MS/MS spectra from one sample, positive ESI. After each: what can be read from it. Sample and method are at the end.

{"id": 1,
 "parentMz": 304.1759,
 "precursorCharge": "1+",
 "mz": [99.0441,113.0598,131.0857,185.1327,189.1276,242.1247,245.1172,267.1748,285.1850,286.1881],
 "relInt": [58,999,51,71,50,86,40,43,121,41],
 "ion": ["C5H7O2+","C6H9O2+","C10H11+","","C13H17O+","","","","",""]}
Interpretation: Tentatively C=C(C)C(=O)OCCOCCOCCOC(=O)C(=C)C (C14H22O6, [M+NH4]+). A better scan would help confirm this. Observed at 5.0 min.
Possible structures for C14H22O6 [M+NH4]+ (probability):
  C=C(C)C(=O)OCCOCCOCCOC(=O)C(=C)C, p=0.58
  not listed, p=0.42

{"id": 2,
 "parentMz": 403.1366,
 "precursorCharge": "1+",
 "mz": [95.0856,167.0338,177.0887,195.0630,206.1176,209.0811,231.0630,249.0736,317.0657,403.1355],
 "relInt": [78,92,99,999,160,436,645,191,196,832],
 "ion": ["C7H11+","C8H7O4+","C9H14NaO2+","C8H12NaO4+","","C11H13O4+","C11H12NaO4+","C11H14NaO5+","","C19H24NaO8+ precursor"]}
Interpretation: Tentative composition C19H24NaO8+. Observed at 5.1 min.

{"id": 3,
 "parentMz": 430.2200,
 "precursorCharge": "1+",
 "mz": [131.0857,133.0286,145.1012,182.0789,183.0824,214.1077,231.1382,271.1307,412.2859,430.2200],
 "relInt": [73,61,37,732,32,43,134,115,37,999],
 "ion": ["C10H11+","C8H5O2+","C11H13+","C7H13NNaO3+","","C10H16NO4+","C15H19O2+","C15H20NaO3+","","C22H33NNaO6+ precursor"]}
Interpretation: [M+Na]+ of C22H33NO6; a weak lead is Berkedrimane B, CC(=O)NC(C(=O)OC1CCC(C)(C)C2CC=C3C(=O)OCC3(O)C12C)C(C)C or something close to it. Observed at 5.0 min.
Possible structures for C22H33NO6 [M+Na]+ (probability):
  Berkedrimane B, CC(=O)NC(C(=O)OC1CCC(C)(C)C2CC=C3C(=O)OCC3(O)C12C)C(C)C, p=0.47
  Minioluteumide E, CC(=O)NC(C(=O)OC1CC2C(C)(C)CCC(O)C2(C)C2=C1C(=O)OC2)C(C)C, p=0.10
  Minioluteumide D, CC(=O)NC(C(=O)OC1CCC(C)(C)C2CC(O)C3=C(COC3=O)C12C)C(C)C, p=0.05
  not listed, p=0.38

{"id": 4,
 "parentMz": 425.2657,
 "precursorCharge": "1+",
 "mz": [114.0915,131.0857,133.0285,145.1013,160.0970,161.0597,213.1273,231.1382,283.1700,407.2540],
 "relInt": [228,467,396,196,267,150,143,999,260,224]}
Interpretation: Formula candidates: C22H37N2O6+ (96% of fragment height). Top candidate: [M+H]+ of C22H36N2O6. Under C22H37N2O6+: fragments: 407.2540 C22H35N2O5+, 283.1700 C19H23O2+, 231.1382 C15H19O2+, 213.1273 C15H17O+, 161.0597 C10H9O2+, 160.0970 C7H14NO3+, 145.1013 C11H13+, 133.0285 C8H5O2+, 131.0857 C10H11+, 114.0915 C6H12NO+. Observed at 5.0 min.

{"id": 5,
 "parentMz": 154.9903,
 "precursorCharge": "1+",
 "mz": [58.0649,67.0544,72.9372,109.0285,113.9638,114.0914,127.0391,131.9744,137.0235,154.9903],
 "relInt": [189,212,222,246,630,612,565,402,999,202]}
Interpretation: Reads as iron adduct ion (FeC4H7N2O+). A better scan would help confirm this. Observed at 5.0 min.

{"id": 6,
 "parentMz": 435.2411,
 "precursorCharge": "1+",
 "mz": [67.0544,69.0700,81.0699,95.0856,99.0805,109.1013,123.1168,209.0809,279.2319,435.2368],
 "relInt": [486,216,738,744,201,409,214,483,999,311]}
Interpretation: Small ions: 123.1168 C9H15+, 109.1013 C8H13+, 99.0805 C6H11O+, 95.0856 C7H11+, 81.0699 C6H9+, 69.0700 C5H9+, 67.0544 C5H7+. Formula candidates: C24H36ClN2O3+ (100% of fragment height). Observed at 5.0 min.

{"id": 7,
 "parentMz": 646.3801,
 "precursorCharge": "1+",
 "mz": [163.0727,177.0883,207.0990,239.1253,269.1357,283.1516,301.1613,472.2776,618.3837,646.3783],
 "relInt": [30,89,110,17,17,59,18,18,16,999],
 "ion": ["C8H12NaO2+","C9H14NaO2+","C10H16NaO3+","C11H20NaO4+","C12H22NaO5+","C13H24NaO5+","","","C30H53N5NaO7+ loss of CO","C31H53N5NaO8+ precursor"]}
Interpretation: Tentative composition C31H53N5NaO8+. A better scan would help confirm this. Observed at 5.0 min.

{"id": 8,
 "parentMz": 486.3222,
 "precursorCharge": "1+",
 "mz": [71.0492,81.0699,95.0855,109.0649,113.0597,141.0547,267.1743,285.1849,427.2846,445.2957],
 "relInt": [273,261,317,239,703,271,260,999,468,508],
 "ion": ["C4H7O+","C6H9+","C7H11+","C7H9O+","C6H9O2+","C7H9O3+","C19H23O+","C19H25O2+","C27H39O4+ loss of C2H5NO","C27H41O5+ loss of C2H3N"]}
Interpretation: Tentative composition C29H44NO5+. Observed at 5.1 min.

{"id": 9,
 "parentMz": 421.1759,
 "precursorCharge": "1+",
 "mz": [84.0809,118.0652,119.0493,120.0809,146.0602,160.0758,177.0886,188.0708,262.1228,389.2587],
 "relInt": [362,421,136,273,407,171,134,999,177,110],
 "ion": ["C5H10N+","C8H8N+","C8H7O+","C8H10N+","C9H8NO+","C10H10NO+","","C11H10NO2+","C18H16NO+",""]}
Interpretation: Likely formula C24H24N2O5 ([M+H]+, ion C24H25N2O5+). Observed at 5.1 min.
Possible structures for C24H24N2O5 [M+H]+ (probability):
  COc1cc2c(cc1OC)CC(=O)N(CC(=O)c1ccc3c(c1)CCN3C(C)=O)C=C2, p=0.31
  COc1c2c(cc3c1OCO3)CCN(C)C(C(=O)c1ccc3c(c1)CCN3C(C)=O)=C2, p=0.05
  not listed, p=0.64

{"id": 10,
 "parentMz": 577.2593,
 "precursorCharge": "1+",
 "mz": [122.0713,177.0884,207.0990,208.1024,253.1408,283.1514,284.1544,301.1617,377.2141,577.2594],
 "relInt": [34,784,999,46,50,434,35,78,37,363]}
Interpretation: Unassigned. Observed at 5.1 min.

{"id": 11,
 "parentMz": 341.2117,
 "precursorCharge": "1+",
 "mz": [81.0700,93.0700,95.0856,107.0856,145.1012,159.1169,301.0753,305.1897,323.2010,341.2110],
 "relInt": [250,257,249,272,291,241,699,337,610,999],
 "ion": ["C6H9+","C7H9+","C7H11+","C8H11+","C11H13+","C12H15+","","C22H25O+ loss of 2 H2O","C22H27O2+ loss of H2O","C22H29O3+ precursor"]}
Interpretation: The ion is C22H29O3+. Observed at 5.0 min.

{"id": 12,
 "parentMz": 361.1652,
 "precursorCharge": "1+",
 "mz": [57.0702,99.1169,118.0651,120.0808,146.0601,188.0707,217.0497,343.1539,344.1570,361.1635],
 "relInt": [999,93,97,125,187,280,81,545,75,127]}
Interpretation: Mass differences fit H2O to 343.1539. Small ions: 120.0808 C8H10N+, 118.0651 C8H8N+, 99.1169 C7H15+, 57.0702 C4H9+. Formula candidates: C18H27ClN2NaO2+ (88% of fragment height). Observed at 5.1 min.

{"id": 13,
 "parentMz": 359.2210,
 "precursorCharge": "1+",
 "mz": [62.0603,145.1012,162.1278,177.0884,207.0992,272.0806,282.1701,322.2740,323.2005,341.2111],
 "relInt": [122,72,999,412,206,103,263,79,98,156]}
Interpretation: Tentative composition C22H31O4+. A better scan would help confirm this. Some main peaks are unassigned, so the spectrum may be mixed. Observed at 5.0 min.

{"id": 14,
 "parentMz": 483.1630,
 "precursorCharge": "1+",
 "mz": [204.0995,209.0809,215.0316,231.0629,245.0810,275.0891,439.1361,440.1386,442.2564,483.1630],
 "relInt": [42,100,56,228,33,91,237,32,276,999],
 "ion": ["","C11H13O4+","C10H8NaO4+","C11H12NaO4+","C14H13O4+","C13H16NaO5+","C22H24NaO8+ loss of C2H4O","","","C24H28NaO9+ precursor"]}
Interpretation: Likely formula C24H28O9 ([M+Na]+, ion C24H28NaO9+). Observed at 5.0 min.

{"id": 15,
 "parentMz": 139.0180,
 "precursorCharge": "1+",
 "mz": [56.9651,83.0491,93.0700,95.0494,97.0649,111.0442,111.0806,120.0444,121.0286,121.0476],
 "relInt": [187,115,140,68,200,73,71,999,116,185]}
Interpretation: Reads as calcium adduct ion (CaC4H7N2O+). A better scan would help confirm this. Observed at 5.1 min.

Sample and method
Source: Alternaria
Instrument: Q Exactive
Sample: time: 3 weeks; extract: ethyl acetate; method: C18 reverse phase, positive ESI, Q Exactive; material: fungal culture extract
Project: Chemical and Genetic Fungal Diversity
Keywords: LCMS, ALTERNARIA
MassIVE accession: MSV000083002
